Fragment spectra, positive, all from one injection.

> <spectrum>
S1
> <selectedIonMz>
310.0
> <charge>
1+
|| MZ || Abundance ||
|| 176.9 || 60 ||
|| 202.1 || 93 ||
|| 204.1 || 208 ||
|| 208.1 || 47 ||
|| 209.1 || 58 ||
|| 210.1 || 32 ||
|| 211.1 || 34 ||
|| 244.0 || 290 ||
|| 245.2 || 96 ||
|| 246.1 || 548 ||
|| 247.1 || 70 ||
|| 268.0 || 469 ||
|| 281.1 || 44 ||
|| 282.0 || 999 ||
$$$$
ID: Likely inorganic or metal-containing ion. A better scan would help confirm this. Confidence 0.78. tR 1.6 min. Energy setting: 35.

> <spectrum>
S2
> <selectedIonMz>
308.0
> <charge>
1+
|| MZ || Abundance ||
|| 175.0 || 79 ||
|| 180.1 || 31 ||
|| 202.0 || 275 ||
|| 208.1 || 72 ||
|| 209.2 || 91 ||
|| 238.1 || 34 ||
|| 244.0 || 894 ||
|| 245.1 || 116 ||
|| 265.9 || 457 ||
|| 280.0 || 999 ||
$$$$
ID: Likely inorganic or metal-containing ion. A better scan would help confirm this. Confidence 0.78. tR 1.6 min. Energy setting: 35.

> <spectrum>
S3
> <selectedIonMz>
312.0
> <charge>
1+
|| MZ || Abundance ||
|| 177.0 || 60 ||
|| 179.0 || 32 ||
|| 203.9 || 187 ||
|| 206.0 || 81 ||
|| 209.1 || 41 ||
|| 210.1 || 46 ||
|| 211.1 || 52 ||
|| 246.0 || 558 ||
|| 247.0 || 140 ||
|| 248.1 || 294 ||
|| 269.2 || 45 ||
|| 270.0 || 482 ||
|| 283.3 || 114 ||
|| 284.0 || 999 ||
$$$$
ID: Likely metal adduct ion. A better scan would help confirm this. Confidence 0.69. tR 1.7 min. Energy setting: 35.

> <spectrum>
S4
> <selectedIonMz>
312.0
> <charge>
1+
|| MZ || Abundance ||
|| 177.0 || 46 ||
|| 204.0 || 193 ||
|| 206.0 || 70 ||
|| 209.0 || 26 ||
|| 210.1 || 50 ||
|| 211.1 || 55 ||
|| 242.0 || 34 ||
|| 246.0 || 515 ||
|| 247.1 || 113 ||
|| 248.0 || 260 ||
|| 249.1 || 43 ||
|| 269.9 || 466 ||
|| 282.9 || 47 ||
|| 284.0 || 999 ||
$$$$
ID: Likely inorganic or metal-containing ion. A better scan would help confirm this. Confidence 0.78. tR 1.6 min. Energy setting: 35.

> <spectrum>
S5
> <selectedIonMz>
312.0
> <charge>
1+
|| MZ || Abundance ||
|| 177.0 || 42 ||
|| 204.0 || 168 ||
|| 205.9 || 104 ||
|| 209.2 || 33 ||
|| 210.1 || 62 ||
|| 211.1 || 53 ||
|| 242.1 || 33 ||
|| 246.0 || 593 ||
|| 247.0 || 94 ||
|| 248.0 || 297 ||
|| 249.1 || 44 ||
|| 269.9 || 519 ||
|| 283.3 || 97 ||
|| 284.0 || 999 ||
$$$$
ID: Likely inorganic or metal-containing ion. A better scan would help confirm this. Confidence 0.78. tR 1.6 min. Energy setting: 35.

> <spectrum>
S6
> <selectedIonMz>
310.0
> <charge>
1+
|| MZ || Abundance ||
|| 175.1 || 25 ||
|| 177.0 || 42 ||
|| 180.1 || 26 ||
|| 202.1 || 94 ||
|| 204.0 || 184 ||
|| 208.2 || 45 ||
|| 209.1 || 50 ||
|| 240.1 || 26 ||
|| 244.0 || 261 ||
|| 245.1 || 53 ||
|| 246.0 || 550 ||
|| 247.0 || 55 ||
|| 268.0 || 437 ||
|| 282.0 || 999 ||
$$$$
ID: Likely inorganic or metal-containing ion. A better scan would help confirm this. Confidence 0.78. tR 1.7 min. Energy setting: 35.

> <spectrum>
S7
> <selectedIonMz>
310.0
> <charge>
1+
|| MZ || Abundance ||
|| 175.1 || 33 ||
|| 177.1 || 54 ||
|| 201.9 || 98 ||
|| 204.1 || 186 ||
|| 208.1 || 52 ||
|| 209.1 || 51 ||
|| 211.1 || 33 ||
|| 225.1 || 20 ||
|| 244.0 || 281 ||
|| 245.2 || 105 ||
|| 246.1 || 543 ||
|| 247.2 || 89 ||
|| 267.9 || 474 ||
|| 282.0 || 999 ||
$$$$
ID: Likely inorganic or metal-containing ion. A better scan would help confirm this. Confidence 0.78. tR 1.6 min. Energy setting: 35.

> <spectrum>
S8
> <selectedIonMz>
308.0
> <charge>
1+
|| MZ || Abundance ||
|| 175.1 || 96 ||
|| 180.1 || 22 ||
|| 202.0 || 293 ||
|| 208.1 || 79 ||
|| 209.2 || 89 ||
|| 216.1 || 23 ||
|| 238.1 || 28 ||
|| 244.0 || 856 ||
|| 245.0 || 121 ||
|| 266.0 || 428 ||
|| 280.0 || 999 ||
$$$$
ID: Likely inorganic or metal-containing ion. A better scan would help confirm this. Confidence 0.78. tR 1.7 min. Energy setting: 35.

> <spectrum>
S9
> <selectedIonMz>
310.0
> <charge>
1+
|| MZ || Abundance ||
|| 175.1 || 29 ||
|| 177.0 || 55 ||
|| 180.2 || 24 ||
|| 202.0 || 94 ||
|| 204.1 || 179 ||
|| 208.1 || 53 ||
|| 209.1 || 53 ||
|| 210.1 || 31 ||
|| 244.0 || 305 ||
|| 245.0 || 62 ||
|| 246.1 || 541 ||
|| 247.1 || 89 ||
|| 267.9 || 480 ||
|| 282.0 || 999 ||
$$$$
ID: Likely inorganic or metal-containing ion. A better scan would help confirm this. Confidence 0.78. tR 1.7 min. Energy setting: 35.

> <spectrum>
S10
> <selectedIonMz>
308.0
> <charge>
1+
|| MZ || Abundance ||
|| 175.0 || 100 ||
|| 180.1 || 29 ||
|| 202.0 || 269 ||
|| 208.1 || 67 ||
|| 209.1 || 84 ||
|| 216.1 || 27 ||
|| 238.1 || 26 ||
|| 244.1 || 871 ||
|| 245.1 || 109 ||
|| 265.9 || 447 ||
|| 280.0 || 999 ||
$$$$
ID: Likely inorganic or metal-containing ion. A better scan would help confirm this. Confidence 0.78. tR 1.7 min. Energy setting: 35.

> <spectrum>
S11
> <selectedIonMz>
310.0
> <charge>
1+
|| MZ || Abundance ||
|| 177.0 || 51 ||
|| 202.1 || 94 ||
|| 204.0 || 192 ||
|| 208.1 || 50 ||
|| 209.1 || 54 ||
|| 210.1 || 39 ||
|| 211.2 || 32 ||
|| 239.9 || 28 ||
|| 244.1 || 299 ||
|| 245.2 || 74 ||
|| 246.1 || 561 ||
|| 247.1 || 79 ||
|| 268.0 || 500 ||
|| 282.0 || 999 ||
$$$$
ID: Likely inorganic or metal-containing ion. A better scan would help confirm this. Confidence 0.78. tR 1.6 min. Energy setting: 35.

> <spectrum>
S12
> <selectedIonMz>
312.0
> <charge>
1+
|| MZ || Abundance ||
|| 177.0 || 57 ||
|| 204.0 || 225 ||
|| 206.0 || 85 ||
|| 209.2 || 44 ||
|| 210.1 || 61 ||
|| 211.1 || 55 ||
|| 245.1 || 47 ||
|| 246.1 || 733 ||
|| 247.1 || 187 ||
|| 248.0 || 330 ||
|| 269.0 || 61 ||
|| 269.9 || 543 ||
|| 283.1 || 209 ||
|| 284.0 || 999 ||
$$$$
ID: Likely inorganic or metal-containing ion. A better scan would help confirm this. Confidence 0.78. tR 1.6 min. Energy setting: 35.

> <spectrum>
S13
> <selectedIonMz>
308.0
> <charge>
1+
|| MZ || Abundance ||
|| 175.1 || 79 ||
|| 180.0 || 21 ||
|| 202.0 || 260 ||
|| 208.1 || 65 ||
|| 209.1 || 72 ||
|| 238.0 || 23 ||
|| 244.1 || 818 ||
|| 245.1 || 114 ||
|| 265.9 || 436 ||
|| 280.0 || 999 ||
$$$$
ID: Likely inorganic or metal-containing ion. A better scan would help confirm this. Confidence 0.78. tR 1.6 min. Energy setting: 35.

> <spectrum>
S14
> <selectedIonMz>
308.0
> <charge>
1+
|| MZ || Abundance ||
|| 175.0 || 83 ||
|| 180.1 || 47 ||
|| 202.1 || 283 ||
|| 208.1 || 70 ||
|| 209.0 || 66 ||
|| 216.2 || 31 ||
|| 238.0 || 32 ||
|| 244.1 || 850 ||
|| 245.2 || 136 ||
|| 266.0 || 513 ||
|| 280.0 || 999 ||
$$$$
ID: Likely inorganic or metal-containing ion. A better scan would help confirm this. Confidence 0.78. tR 1.6 min. Energy setting: 35.

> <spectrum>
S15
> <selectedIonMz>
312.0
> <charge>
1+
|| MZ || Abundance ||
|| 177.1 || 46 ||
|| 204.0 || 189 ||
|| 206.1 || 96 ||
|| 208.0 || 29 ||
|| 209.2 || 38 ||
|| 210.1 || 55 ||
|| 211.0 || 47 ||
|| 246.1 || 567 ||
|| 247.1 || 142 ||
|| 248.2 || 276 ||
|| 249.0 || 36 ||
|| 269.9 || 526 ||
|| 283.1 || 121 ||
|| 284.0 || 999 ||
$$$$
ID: Likely metal adduct ion. A better scan would help confirm this. Confidence 0.69. tR 1.7 min. Energy setting: 35.

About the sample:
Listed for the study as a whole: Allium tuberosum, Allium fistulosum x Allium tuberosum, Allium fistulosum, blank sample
Instrument: LTQ-FT (Thermo Fisher Scientific)
Run details: organism: Allium fistulosum x Allium tuberosum; cultivar: Nakamidori; tissue: leaf
Study: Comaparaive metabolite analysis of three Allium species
